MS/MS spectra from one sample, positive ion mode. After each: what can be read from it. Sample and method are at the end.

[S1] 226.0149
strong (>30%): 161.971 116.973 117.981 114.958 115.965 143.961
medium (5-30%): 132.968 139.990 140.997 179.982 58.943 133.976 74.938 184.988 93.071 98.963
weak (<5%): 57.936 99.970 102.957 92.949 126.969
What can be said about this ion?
Likely inorganic or metal-containing ion. (p = 0.80). RT = 384 s

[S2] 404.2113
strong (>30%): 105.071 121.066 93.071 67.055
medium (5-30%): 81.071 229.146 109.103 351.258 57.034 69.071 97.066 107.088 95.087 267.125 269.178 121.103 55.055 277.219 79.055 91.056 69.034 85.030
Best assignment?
Small ions: 105.071 C8H9+, 93.071 C7H9+, 85.030 C4H5O2+, 81.071 C6H9+, 79.055 C6H7+, 69.071 C5H9+, 69.034 C4H5O+, 67.055 C5H7+, 57.034 C3H5O+, 55.055 C4H7+. Formula: undetermined. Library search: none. RT = 384 s

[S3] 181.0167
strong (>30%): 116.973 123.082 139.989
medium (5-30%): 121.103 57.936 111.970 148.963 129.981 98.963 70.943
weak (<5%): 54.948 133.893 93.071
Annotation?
Likely inorganic or metal-containing ion. (p = 0.80). RT = 385 s

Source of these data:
Species: Mus musculus
MS platform: Q Exactive
Data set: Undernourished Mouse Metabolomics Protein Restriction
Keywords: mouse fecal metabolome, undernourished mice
